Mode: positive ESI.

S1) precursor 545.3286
(70.0656, 79) C4H8N+
(72.0812, 100) C4H10N+
(74.0604, 8) C3H8NO+
(84.0447, 21) C4H6NO+
(84.0811, 53) C5H10N+
(86.0967, 88) C5H12N+
(101.0711, 10) C4H9N2O+
(110.0715, 35) C5H8N3+
(116.0709, 6) C5H10NO2+
(126.0916, 23) C7H12NO+
(127.0874, 6) C6H11N2O+
(129.1023, 57)
(130.0503, 6) C5H8NO3+
(130.0867, 25) C6H12NO2+
(141.0663, 6) C6H9N2O2+
(143.1183, 11) C7H15N2O+
(147.1128, 46) C6H15N2O2+
(157.0974, 10) C7H13N2O2+
(171.1133, 9) C8H15N2O2+
(173.1305, 6)
(183.1144, 6)
(185.0922, 9) C8H13N2O3+
(201.1247, 9) C9H17N2O3+
(213.1613, 6)
(244.1673, 21)
(258.1458, 7) C11H20N3O4+
(292.0936, 6) C13H14N3O5+
(545.3318, 28) C24H45N6O8+ precursor
Interpretation: Ion C24H45N6O8+, likely [M+H]+ of C24H44N6O8; structure open. Estimated probability 0.82. RT 34 s.

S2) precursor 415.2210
(55.0129, 3)
(62.0691, 4)
(70.0656, 75) C4H8N+
(72.0812, 27) C4H10N+
(74.0602, 5) C3H8NO+
(84.0446, 18) C4H6NO+
(84.0812, 21) C5H10N+
(86.0966, 100) C5H12N+
(88.9323, 4)
(95.9296, 4)
(102.0552, 6) C4H8NO2+
(110.0717, 19) C5H8N3+
(116.0715, 7) C5H10NO2+
(127.0865, 7) C6H11N2O+
(129.1026, 21)
(130.0867, 10) C6H12NO2+
(147.1140, 8) C6H15N2O2+
(155.0822, 17) C7H11N2O2+
(181.0977, 8) C9H13N2O2+
(183.1496, 7) C10H19N2O+
(189.1240, 19) C8H17N2O3+
(197.1282, 6) C10H17N2O2+
(209.0919, 6) C10H13N2O3+
(215.1400, 7) C10H19N2O3+
(217.0815, 5) C8H13N2O5+
(228.1350, 4)
(326.0932, 5)
(415.2172, 5) C18H31N4O7+ precursor
Interpretation: Tentative composition C18H31N4O7+. Estimated probability 0.77. RT 47 s.

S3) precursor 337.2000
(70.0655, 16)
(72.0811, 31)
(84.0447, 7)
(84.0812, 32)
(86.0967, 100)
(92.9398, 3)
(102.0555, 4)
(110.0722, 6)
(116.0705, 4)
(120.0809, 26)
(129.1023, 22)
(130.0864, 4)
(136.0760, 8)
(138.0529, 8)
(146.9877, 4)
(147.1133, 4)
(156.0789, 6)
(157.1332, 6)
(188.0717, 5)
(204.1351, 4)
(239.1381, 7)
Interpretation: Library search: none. No confident formula. By mass alone: 136.0760 C8H10NO+, 120.0809 C8H10N+, 86.0967 C5H12N+, 84.0812 C5H10N+, 84.0447 C4H6NO+, 72.0811 C4H10N+, 70.0655 C4H8N+. Often a marker: 120.0809 (phenylalanine immonium), 86.0967 (leucine or isoleucine immonium), 84.0812 (lysine or pipecolate immonium); isomers are possible. RT 54 s.

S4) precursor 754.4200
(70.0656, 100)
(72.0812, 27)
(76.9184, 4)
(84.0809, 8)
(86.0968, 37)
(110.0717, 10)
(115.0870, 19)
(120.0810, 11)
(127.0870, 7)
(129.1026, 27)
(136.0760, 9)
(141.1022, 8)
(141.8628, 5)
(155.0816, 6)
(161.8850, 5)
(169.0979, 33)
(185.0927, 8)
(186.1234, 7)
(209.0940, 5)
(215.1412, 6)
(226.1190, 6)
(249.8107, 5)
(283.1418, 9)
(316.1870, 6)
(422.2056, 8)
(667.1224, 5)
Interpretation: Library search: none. No confident formula. By mass alone: 169.0979 C8H13N2O2+, 155.0816 C7H11N2O2+, 136.0760 C8H10NO+, 127.0870 C6H11N2O+, 120.0810 C8H10N+, 115.0870 C5H11N2O+, 110.0717 C5H8N3+, 86.0968 C5H12N+, 84.0809 C5H10N+, 72.0812 C4H10N+, 70.0656 C4H8N+. Often a marker: 86.0968 (leucine or isoleucine immonium), 70.0656 (proline immonium); isomers are possible. RT 158 s.

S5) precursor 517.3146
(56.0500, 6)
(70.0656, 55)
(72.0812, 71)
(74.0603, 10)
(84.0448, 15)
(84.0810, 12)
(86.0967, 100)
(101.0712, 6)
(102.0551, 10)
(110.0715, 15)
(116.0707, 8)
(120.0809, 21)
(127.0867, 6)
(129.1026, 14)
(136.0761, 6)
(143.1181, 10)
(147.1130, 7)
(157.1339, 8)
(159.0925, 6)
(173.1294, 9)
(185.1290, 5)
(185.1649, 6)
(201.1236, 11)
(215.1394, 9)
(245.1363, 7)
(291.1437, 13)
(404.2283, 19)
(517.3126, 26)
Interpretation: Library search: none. No confident formula. By mass alone: 159.0925 C10H11N2+, 157.1339 C8H17N2O+, 147.1130 C6H15N2O2+, 143.1181 C7H15N2O+, 136.0761 C8H10NO+, 127.0867 C6H11N2O+, 120.0809 C8H10N+, 116.0707 C5H10NO2+, 110.0715 C5H8N3+, 102.0551 C4H8NO2+, 101.0712 C4H9N2O+, 86.0967 C5H12N+, 84.0810 C5H10N+, 84.0448 C4H6NO+, 74.0603 C3H8NO+, 72.0812 C4H10N+, 70.0656 C4H8N+, 56.0500 C3H6N+. Often a marker: 120.0809 (phenylalanine immonium), 110.0715 (histidine immonium), 86.0967 (leucine or isoleucine immonium); isomers are possible. RT 171 s.

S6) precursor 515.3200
(56.0501, 21) C3H6N+
(61.0112, 11)
(70.0656, 51) C4H8N+
(72.0812, 82) C4H10N+
(74.0604, 6) C3H8NO+
(84.0445, 9) C4H6NO+
(84.0811, 16) C5H10N+
(86.0967, 100) C5H12N+
(87.0555, 6) C3H7N2O+
(104.0530, 46)
(110.0715, 10) C5H8N3+
(116.0707, 12) C5H10NO2+
(120.0810, 62) C8H10N+
(127.0509, 7) C5H7N2O2+
(129.1024, 19)
(130.0654, 8) C9H8N+
(130.0867, 8) C6H12NO2+
(132.0810, 9) C9H10N+
(144.0770, 16) C5H10N3O2+
(147.1131, 9) C6H15N2O2+
(172.0719, 46) C6H10N3O3+
(206.1003, 20)
(212.1030, 10) C9H14N3O3+
(243.1461, 8) C10H19N4O3+
(245.1855, 8) C12H25N2O3+
(251.1215, 30)
(254.1135, 11) C11H16N3O4+
(271.1404, 58) C11H19N4O4+
Interpretation: Tentative composition C23H43N6O7+. Estimated probability 0.88. RT 174 s.

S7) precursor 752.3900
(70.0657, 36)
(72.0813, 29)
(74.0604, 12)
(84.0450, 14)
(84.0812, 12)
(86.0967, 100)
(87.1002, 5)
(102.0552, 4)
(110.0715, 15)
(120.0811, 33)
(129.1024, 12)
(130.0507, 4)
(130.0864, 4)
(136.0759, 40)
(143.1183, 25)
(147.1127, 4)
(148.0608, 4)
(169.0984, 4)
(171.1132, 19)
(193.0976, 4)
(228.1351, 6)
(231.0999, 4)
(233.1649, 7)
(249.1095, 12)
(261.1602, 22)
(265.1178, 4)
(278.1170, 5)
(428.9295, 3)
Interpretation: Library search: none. No confident formula. By mass alone: 171.1132 C8H15N2O2+, 143.1183 C7H15N2O+, 136.0759 C8H10NO+, 120.0811 C8H10N+, 110.0715 C5H8N3+, 86.0967 C5H12N+, 84.0812 C5H10N+, 84.0450 C4H6NO+, 74.0604 C3H8NO+, 72.0813 C4H10N+, 70.0657 C4H8N+. Often a marker: 136.0759 (tyrosine immonium), 120.0811 (phenylalanine immonium), 110.0715 (histidine immonium); isomers are possible. RT 179 s.

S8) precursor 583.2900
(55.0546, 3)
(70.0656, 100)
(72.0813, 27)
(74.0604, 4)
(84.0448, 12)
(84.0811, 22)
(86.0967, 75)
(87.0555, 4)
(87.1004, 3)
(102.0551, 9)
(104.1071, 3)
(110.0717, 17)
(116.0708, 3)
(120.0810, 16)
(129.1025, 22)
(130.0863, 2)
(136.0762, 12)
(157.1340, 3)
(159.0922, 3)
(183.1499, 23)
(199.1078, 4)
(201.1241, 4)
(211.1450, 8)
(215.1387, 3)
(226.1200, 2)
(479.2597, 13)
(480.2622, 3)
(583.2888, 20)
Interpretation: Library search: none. No confident formula. By mass alone: 136.0762 C8H10NO+, 120.0810 C8H10N+, 110.0717 C5H8N3+, 102.0551 C4H8NO2+, 86.0967 C5H12N+, 84.0811 C5H10N+, 84.0448 C4H6NO+, 72.0813 C4H10N+, 70.0656 C4H8N+. Often a marker: 120.0810 (phenylalanine immonium), 110.0717 (histidine immonium), 86.0967 (leucine or isoleucine immonium); isomers are possible. RT 179 s.

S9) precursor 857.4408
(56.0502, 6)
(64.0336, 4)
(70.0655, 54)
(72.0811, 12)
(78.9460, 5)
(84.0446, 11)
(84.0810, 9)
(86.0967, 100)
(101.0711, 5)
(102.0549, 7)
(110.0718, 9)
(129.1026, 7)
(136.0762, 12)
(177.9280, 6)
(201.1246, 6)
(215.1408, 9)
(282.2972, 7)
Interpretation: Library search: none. No confident formula. By mass alone: 136.0762 C8H10NO+, 102.0549 C4H8NO2+, 101.0711 C4H9N2O+, 86.0967 C5H12N+, 84.0810 C5H10N+, 84.0446 C4H6NO+, 72.0811 C4H10N+, 70.0655 C4H8N+, 56.0502 C3H6N+. Often a marker: 86.0967 (leucine or isoleucine immonium), 70.0655 (proline immonium); isomers are possible. RT 186 s.

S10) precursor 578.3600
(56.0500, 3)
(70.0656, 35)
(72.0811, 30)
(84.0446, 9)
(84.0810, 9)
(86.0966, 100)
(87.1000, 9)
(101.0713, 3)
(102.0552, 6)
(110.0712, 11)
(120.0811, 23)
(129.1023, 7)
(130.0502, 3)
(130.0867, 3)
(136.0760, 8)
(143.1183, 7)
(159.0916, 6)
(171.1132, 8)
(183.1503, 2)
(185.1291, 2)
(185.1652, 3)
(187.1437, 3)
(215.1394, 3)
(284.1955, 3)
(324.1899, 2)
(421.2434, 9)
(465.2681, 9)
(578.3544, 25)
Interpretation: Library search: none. Ranked ion formulas (unconfirmed): C34H48N3O5+ (91% of fragment height). By mass alone: 171.1132 C8H15N2O2+, 159.0916 C10H11N2+, 143.1183 C7H15N2O+, 136.0760 C8H10NO+, 120.0811 C8H10N+, 110.0712 C5H8N3+, 102.0552 C4H8NO2+, 86.0966 C5H12N+, 84.0810 C5H10N+, 84.0446 C4H6NO+, 72.0811 C4H10N+, 70.0656 C4H8N+. Often a marker: 120.0811 (phenylalanine immonium), 86.0966 (leucine or isoleucine immonium), 70.0656 (proline immonium); isomers are possible. RT 206 s.

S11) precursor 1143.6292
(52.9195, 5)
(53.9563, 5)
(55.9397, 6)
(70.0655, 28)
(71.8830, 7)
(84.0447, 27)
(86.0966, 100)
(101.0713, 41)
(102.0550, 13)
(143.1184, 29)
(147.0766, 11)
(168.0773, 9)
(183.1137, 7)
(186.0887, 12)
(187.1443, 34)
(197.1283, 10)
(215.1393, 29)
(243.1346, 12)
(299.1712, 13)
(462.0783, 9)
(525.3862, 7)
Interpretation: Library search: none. No confident formula. By mass alone: 147.0766 C5H11N2O3+, 143.1184 C7H15N2O+, 102.0550 C4H8NO2+, 101.0713 C4H9N2O+, 86.0966 C5H12N+, 84.0447 C4H6NO+, 70.0655 C4H8N+. Often a marker: 86.0966 (leucine or isoleucine immonium), 84.0447 (glutamate or glutamine fragment), 70.0655 (proline immonium); isomers are possible. RT 207 s.

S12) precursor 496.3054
(70.0656, 8) C4H8N+
(72.0811, 3)
(86.0967, 29) C5H12N+
(104.1072, 23) C5H14NO+
(110.0714, 2)
(120.0815, 6) C8H10N+
(124.9999, 7) C2H6O4P+
(126.0223, 4)
(184.0738, 100) C5H15NO4P+
(478.2943, 4)
Interpretation: Ion C23H47NO8P+, likely [M+H]+ of C23H46NO8P; structure open. Class: Glycerophospholipids. Estimated probability 0.93. RT 222 s.

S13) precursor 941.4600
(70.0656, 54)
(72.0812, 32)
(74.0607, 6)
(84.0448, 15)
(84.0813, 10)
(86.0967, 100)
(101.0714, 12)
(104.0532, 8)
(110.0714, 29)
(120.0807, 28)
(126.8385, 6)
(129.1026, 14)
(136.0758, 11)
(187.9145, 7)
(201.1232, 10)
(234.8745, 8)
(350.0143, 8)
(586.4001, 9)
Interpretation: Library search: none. No confident formula. By mass alone: 136.0758 C8H10NO+, 120.0807 C8H10N+, 110.0714 C5H8N3+, 101.0714 C4H9N2O+, 86.0967 C5H12N+, 84.0813 C5H10N+, 84.0448 C4H6NO+, 74.0607 C3H8NO+, 72.0812 C4H10N+, 70.0656 C4H8N+. Often a marker: 120.0807 (phenylalanine immonium), 110.0714 (histidine immonium), 86.0967 (leucine or isoleucine immonium); isomers are possible. RT 226 s.

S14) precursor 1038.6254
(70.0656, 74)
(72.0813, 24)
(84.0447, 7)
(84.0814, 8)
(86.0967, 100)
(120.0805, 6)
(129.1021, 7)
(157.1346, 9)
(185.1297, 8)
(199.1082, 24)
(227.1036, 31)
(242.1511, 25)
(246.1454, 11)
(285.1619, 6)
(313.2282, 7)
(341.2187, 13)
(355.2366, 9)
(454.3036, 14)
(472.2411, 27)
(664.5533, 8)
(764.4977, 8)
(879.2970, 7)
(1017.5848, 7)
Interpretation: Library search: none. No confident formula. By mass alone: 120.0805 C8H10N+, 86.0967 C5H12N+, 84.0814 C5H10N+, 84.0447 C4H6NO+, 72.0813 C4H10N+, 70.0656 C4H8N+. Often a marker: 86.0967 (leucine or isoleucine immonium), 70.0656 (proline immonium); isomers are possible. RT 226 s.

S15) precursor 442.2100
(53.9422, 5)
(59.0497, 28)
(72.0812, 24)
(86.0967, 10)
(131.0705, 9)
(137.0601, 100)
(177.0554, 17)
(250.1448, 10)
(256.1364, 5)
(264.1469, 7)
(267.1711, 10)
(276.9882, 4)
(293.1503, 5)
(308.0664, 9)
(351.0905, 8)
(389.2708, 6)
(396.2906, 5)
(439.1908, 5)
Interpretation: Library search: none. No confident formula. By mass alone: 131.0705 C6H11O3+, 86.0967 C5H12N+, 72.0812 C4H10N+, 59.0497 C3H7O+. RT 255 s.

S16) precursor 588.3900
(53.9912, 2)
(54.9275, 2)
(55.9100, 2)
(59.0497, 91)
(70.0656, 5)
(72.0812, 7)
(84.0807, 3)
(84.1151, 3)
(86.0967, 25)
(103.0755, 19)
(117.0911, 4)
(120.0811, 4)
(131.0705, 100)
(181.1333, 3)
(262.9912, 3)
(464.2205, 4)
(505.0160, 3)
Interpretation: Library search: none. Ranked ion formulas (unconfirmed): C34H54NO7+ (74% of fragment height). If C34H54NO7+: fragments: 131.0705 C6H11O3+, 103.0755 C5H11O2+, 86.0967 C5H12N+, 72.0812 C4H10N+, 70.0656 C4H8N+, 59.0497 C3H7O+. RT 263 s.

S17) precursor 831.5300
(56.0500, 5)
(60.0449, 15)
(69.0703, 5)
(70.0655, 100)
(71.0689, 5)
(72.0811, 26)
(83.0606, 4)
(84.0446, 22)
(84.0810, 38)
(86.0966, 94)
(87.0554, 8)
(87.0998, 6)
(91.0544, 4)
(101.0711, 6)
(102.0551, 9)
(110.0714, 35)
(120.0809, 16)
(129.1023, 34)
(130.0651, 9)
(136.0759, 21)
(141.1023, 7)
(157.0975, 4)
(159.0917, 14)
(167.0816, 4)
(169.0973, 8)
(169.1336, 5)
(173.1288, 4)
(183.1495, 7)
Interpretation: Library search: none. No confident formula. By mass alone: 169.0973 C8H13N2O2+, 159.0917 C10H11N2+, 141.1023 C7H13N2O+, 136.0759 C8H10NO+, 130.0651 C9H8N+, 120.0809 C8H10N+, 110.0714 C5H8N3+, 102.0551 C4H8NO2+, 101.0711 C4H9N2O+, 87.0554 C3H7N2O+, 86.0966 C5H12N+, 84.0810 C5H10N+, 84.0446 C4H6NO+, 72.0811 C4H10N+, 70.0655 C4H8N+, 69.0703 C5H9+, 60.0449 C2H6NO+, 56.0500 C3H6N+. Often a marker: 136.0759 (tyrosine immonium), 120.0809 (phenylalanine immonium), 110.0714 (histidine immonium); isomers are possible. RT 269 s.

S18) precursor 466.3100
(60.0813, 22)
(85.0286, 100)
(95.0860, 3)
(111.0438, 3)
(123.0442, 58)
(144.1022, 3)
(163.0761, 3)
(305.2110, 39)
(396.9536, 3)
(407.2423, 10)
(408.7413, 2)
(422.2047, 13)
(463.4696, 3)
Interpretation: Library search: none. Ranked ion formulas (unconfirmed): C25H44N3O3S+ (68% of fragment height). The first would be C25H43N3O3S as [M+H]+. If C25H44N3O3S+: main product ions: 305.2110 C19H29O3+, 123.0442 C7H7O2+, 85.0286 C4H5O2+, 60.0813 C3H10N+. RT 284 s.

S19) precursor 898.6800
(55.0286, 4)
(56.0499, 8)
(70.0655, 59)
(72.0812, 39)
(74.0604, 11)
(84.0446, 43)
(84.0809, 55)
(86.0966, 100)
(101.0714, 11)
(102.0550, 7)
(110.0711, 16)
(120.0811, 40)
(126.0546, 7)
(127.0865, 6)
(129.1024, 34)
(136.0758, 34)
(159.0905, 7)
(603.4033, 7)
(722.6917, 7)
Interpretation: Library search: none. No confident formula. By mass alone: 136.0758 C8H10NO+, 120.0811 C8H10N+, 110.0711 C5H8N3+, 102.0550 C4H8NO2+, 101.0714 C4H9N2O+, 86.0966 C5H12N+, 84.0809 C5H10N+, 84.0446 C4H6NO+, 74.0604 C3H8NO+, 72.0812 C4H10N+, 70.0655 C4H8N+, 56.0499 C3H6N+. Often a marker: 136.0758 (tyrosine immonium), 120.0811 (phenylalanine immonium), 110.0711 (histidine immonium); isomers are possible. RT 314 s.

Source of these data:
Organism or sample type: Mus musculus
Acquired on: Q Exactive
Preparation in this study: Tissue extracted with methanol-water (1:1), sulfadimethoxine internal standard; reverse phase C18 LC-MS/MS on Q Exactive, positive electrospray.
Sample metadata: material: caecum; extract: methanol-water (1:1); method: reverse phase C18, positive ESI, Q Exactive
Data set: ABX 3D Mouse Plates 1-16
Keywords: 3DMouse
